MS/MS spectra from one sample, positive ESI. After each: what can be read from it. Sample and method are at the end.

{"spectrum": "S1", "precursorMz": 279.1577, "precursorCharge": "1+", "collisionEnergy": 30, "data": [[57.0705, 4, "C4H9+"], [149.0228, 100, "C8H5O3+ loss of C8H18O"], [150.0262, 6], [167.0331, 1], [190.0493, 1], [205.0850, 3]]}
Interpretation: Tentatively Dibutyl phthalate, CCCCOC(=O)c1ccccc1C(=O)OCCCC or a related isomer (C16H22O4, [M+H]+). Class: Benzene and substituted derivatives. tR 12.6 min.
Ranked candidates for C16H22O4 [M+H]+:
- Dibutyl phthalate, CCCCOC(=O)c1ccccc1C(=O)OCCCC 0.55
- Diisobutyl phthalate, CC(C)COC(=O)c1ccccc1C(=O)OCC(C)C 0.11
- other 0.34

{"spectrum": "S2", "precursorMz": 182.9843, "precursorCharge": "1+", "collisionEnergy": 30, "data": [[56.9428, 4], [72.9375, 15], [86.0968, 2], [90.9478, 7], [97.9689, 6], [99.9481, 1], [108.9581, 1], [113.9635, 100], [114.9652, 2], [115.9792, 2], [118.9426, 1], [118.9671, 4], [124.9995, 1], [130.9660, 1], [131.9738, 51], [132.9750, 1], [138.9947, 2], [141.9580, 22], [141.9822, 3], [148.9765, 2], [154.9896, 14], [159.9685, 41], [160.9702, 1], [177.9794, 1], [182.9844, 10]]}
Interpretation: Reads as inorganic or metal-containing ion. tR 12.5 min.

{"spectrum": "S3", "precursorMz": 334.3087, "precursorCharge": "1+", "collisionEnergy": 30, "data": [[55.0550, 7, "C4H7+"], [57.0705, 6, "C4H9+"], [67.0548, 42, "C5H7+"], [69.0704, 14, "C5H9+"], [81.0702, 74, "C6H9+"], [83.0859, 16, "C6H11+"], [93.0701, 13, "C7H9+"], [95.0857, 84, "C7H11+"], [97.1014, 13, "C7H13+"], [107.0856, 14, "C8H11+"], [109.1011, 57, "C8H13+"], [121.1010, 23, "C9H13+"], [123.1166, 37, "C9H15+"], [133.1006, 7, "C10H13+"], [135.1163, 23, "C10H15+ loss of C12H25NO"], [137.1321, 20, "C10H17+ loss of C12H23NO"], [145.1006, 7, "C11H13+ loss of C11H27NO"], [147.1165, 6, "C11H15+ loss of C11H25NO"], [149.1319, 14, "C11H17+ loss of C11H23NO"], [151.1474, 9, "C11H19+ loss of C11H21NO"], [163.1475, 9, "C12H19+ loss of C10H21NO"], [173.1315, 6, "C13H17+ loss of C9H23NO"], [177.1630, 7, "C13H21+ loss of C9H19NO"], [289.2876, 7], [299.2728, 9, "C22H35+ loss of H2O + NH3"], [317.2824, 100], [318.2862, 17], [334.3085, 67, "C22H40NO+ (precursor)"]]}
Interpretation: Composition C22H40NO+; not identified further. Class: Fatty Acyls. tR 12.5 min.

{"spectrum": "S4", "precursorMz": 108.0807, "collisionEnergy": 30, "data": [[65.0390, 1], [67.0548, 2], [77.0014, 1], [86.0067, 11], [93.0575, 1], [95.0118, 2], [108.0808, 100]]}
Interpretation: Composition C7H10N+; not identified further. A better scan would help confirm this. tR 12.5 min.

{"spectrum": "S5", "precursorMz": 84.0810, "collisionEnergy": 30, "data": [[56.0502, 92, "C3H6N+ loss of C2H4"], [66.9552, 7], [69.0859, 9], [69.0892, 37], [84.0811, 100, "C5H10N+ (precursor)"]]}
Interpretation: Best ion formula, uncertain: C5H10N+. The spectrum may be mixed. tR 12.5 min.

{"spectrum": "S6", "precursorMz": 808.5789, "precursorCharge": "1+", "collisionEnergy": 30, "data": [[57.0705, 2], [60.0813, 2], [67.0547, 3], [69.0703, 6, "C5H9+"], [71.0734, 3], [81.0702, 5, "C6H9+"], [83.0858, 5, "C6H11+"], [86.0967, 39, "C5H12N+"], [95.0856, 6, "C7H11+"], [97.1013, 3], [109.1011, 3], [111.1166, 1], [121.1009, 3], [124.9995, 4], [135.1164, 3], [146.9812, 75, "C2H5NaO4P+"], [184.0726, 100], [185.0761, 3], [188.0075, 2], [265.2515, 2], [467.2511, 3], [603.5315, 9, "C37H72NaO4+"], [604.5354, 3], [625.5132, 25], [626.5164, 7], [749.5048, 27], [750.5084, 8], [808.5782, 44, "C44H84NNaO8P+ (precursor)"]]}
Interpretation: Best ion formula, uncertain: C44H84NNaO8P+. Class: Glycerophospholipids. tR 12.5 min.

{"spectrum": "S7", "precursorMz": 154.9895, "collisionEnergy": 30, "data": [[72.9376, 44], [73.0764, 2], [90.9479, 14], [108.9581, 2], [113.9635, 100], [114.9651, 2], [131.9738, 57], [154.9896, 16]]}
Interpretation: Reads as inorganic or metal-containing ion. tR 12.5 min.

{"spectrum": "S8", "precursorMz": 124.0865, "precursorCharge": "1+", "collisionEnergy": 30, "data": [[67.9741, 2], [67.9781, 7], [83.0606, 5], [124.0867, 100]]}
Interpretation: Best ion formula, uncertain: C6H10N3+. tR 12.5 min.

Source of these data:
Organism or sample type: Homo sapiens
Time: 72 h pyruvate deprivation
Strain: RKO
Method: positive mode, HSS T3 reversed phase
Material: colorectal cancer cells
Treatment: nicotinamide 10 mM for 6 h, then pyruvate deprivation
Run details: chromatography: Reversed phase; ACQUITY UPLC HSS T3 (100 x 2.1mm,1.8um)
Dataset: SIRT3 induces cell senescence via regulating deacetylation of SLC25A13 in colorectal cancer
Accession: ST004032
